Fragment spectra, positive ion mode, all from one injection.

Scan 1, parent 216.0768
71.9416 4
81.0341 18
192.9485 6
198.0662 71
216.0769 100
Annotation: Likely formula C11H9N3O2 ([M+H]+, ion C11H10N3O2+). Retention 52 s.
Fragment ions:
  81.0341 C5H5O+ (loss of C6H5N3O)
  198.0662 C11H8N3O+ (loss of H2O)
  216.0769 C11H10N3O2+ (precursor)
Ranked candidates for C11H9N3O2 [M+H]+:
  Pirquinozol, O=c1[nH]c2ccccc2c2cc(CO)nn12, p=15%
  O=C(Nc1ccccc1O)c1cccnn1 (in silico), p=4%
  N-(3-hydroxy-2-pyridinyl)pyridine-3-carboxamide, O=C(Nc1ncccc1O)c1cccnc1, p=3%
  other, p=78%

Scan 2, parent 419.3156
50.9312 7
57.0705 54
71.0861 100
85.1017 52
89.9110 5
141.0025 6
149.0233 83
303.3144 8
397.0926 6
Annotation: Likely formula C26H42O4 ([M+H]+, ion C26H43O4+). Likely class: Benzene and substituted derivatives. Retention 55 s.
Fragment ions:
  57.0705 C4H9+
  71.0861 C5H11+
  85.1017 C6H13+
  149.0233 C8H5O3+
Ranked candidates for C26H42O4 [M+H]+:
  Diisononyl phthalate, CC(C)CCCCCCOC(=O)c1ccccc1C(=O)OCCCCCCC(C)C, p=30%
  Bis(3,5,5-trimethylhexyl) phthalate, CC(CCOC(=O)c1ccccc1C(=O)OCCC(C)CC(C)(C)C)CC(C)(C)C, p=5%
  bis(2,4-dimethylheptyl) benzene-1,2-dicarboxylate, CCCC(C)CC(C)COC(=O)c1ccccc1C(=O)OCC(C)CC(C)CCC, p=3%
  other, p=62%

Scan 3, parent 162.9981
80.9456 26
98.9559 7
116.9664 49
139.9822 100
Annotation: Reads as inorganic or metal-containing ion. Retention 55 s.

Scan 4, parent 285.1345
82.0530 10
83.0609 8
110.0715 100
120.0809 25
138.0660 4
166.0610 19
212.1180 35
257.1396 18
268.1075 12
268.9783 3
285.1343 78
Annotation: Likely CYCLO(-HIS-PHE), O=C1NC(Cc2cnc[nH]2)C(=O)NC1Cc1ccccc1 or a close isomer (C15H16N4O2, [M+H]+). Likely class: Carboxylic acids and derivatives. Retention 62 s.
Fragment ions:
  83.0609 C4H7N2+
  110.0715 C5H8N3+ (loss of C10H9NO2)
  120.0809 C8H10N+ (loss of C7H7N3O2)
  166.0610 C7H8N3O2+ (loss of C8H9N)
  212.1180 C13H14N3+ (loss of C2H3NO2)
  257.1396 C14H17N4O+ (loss of CO)
  268.1075 C15H14N3O2+ (loss of NH3)
  285.1343 C15H17N4O2+ (precursor)
Ranked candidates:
  CYCLO(-HIS-PHE), O=C1NC(Cc2cnc[nH]2)C(=O)NC1Cc1ccccc1 as [M+H]+, p=71%
  Phe-his, NC(Cc1ccccc1)C(=O)NC(Cc1cnc[nH]1)C(=O)O as [M+H-H2O]+, p=9%
  other, p=20%

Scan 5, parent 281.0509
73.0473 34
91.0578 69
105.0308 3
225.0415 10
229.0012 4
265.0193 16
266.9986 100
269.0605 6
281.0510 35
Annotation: Reads as siloxane background ion. Retention 64 s.

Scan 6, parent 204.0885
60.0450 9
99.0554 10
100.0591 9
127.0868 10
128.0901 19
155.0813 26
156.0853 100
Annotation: Ion formula C8H15N2O2S+; adduct and structure open. What was isolated is the M+1 isotope of that ion. Retention 65 s.

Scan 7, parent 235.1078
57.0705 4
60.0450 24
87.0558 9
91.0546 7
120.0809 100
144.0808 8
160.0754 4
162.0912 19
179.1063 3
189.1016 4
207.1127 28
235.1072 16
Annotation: [M+H]+ of C12H14N2O3; a weak lead is CYCLO(-PHE-SER), O=C1NC(Cc2ccccc2)C(=O)NC1CO or something close to it. Retention 65 s.
Fragment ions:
  60.0450 C2H6NO+ (loss of C10H9NO2)
  87.0558 C3H7N2O+ (loss of C9H8O2)
  91.0546 C7H7+ (loss of C5H8N2O3)
  120.0809 C8H10N+ (loss of C4H5NO3)
  144.0808 C10H10N+ (loss of C2H5NO3)
  162.0912 C10H12NO+ (loss of C2H3NO2)
  207.1127 C11H15N2O2+ (loss of CO)
  235.1072 C12H15N2O3+ (precursor)
Ranked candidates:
  CYCLO(-PHE-SER), O=C1NC(Cc2ccccc2)C(=O)NC1CO as [M+H]+, p=62%
  Ser-phe, NC(CO)C(=O)NC(Cc1ccccc1)C(=O)O as [M+H-H2O]+, p=6%
  other, p=32%

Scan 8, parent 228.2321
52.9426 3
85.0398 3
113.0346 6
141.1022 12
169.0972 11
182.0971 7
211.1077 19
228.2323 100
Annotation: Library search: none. No formula scored well. Retention 66 s.

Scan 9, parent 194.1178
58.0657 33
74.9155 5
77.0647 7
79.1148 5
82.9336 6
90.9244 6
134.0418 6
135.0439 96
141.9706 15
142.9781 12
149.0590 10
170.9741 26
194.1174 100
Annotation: Likely formula C11H15NO2 ([M+H]+, ion C11H16NO2+). This scan alone may not settle the call. Retention 67 s.
Fragment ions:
  58.0657 C3H8N+ (loss of C8H8O2)
  135.0439 C8H7O2+ (loss of C3H9N)
  149.0590 C9H9O2+ (loss of C2H7N)
  194.1174 C11H16NO2+ (precursor)

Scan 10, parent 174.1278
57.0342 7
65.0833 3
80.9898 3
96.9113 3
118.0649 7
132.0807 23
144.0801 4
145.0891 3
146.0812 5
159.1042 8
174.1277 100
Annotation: [M+H]+ of C12H15N, probably 2,2,4-Trimethyl-1,2-dihydroquinoline, CC1=CC(C)(C)Nc2ccccc21. Retention 68 s.
Fragment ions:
  118.0649 C8H8N+ (loss of C4H8)
  132.0807 C9H10N+ (loss of C3H6)
  144.0801 C10H10N+ (loss of C2H6)
  145.0891 C10H11N+•
  159.1042 C11H13N+•
  174.1277 C12H16N+ (precursor)
Ranked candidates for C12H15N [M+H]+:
  2,2,4-Trimethyl-1,2-dihydroquinoline, CC1=CC(C)(C)Nc2ccccc21, p=75%
  other, p=25%

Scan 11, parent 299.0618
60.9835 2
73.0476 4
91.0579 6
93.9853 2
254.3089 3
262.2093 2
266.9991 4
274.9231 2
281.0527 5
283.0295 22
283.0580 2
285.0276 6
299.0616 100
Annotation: Reads as metal adduct ion. Retention 74 s.

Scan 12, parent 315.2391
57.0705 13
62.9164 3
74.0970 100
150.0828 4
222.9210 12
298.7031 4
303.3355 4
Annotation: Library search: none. Candidate ion formulas, none certain: C15H31N4O3+ (40% of fragment height). By mass alone: 74.0970 C4H12N+. Retention 75 s.

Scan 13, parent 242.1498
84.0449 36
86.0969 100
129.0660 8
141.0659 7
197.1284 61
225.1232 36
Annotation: [M+H]+ of C11H19N3O3; a weak lead is CC(C)CC1NC(=O)C(CCC(N)=O)NC1=O or something close to it. Likely class: Carboxylic acids and derivatives. Retention 76 s.
Fragment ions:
  84.0449 C4H6NO+ (loss of C7H14N2O2)
  86.0969 C5H12N+ (loss of C6H8N2O3)
  129.0660 C5H9N2O2+ (loss of C6H11NO)
  141.0659 C6H9N2O2+ (loss of C5H11NO)
  197.1284 C10H17N2O2+ (loss of CH3NO)
  225.1232 C11H17N2O3+ (loss of NH3)
Ranked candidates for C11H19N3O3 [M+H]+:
  CC(C)CC1NC(=O)C(CCC(N)=O)NC1=O, p=64%
  3-(5-butan-2-yl-3,6-dioxopiperazin-2-yl)propanamide, CCC(C)C1NC(=O)C(CCC(N)=O)NC1=O (in silico), p=3%
  other, p=33%

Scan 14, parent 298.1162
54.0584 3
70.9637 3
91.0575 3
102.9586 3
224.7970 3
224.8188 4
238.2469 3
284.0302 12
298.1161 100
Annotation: Ion formula C14H17N3NaO3+; adduct and structure open. Another ion of the same compound would help confirm this. Retention 84 s.

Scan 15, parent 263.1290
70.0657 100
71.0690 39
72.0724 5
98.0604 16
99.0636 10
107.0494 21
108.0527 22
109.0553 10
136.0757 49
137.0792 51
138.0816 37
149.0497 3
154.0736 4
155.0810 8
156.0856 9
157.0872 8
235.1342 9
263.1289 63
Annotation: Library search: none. No formula scored well. By mass alone: 107.0494 C7H7O+, 98.0604 C5H8NO+, 70.0657 C4H8N+. Commonly read as 70.0657 (proline immonium), though other structures fit. Retention 90 s.

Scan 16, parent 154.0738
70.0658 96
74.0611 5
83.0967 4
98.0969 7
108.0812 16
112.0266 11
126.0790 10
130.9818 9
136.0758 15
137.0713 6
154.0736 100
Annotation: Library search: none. No formula scored well. Losses from the precursor: C3H6 to 112.0266. By mass alone: 137.0713 C7H9N2O+, 108.0812 C7H10N+. Retention 90 s.

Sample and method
Source: Escherichia coli
Mass spectrometer: Q Exactive HF
Study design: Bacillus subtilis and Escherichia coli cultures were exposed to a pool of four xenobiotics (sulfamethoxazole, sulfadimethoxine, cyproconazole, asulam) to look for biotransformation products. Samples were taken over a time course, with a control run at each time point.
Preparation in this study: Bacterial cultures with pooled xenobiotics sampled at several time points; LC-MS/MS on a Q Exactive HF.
Method: Q Exactive HF
Time: time point 6
Data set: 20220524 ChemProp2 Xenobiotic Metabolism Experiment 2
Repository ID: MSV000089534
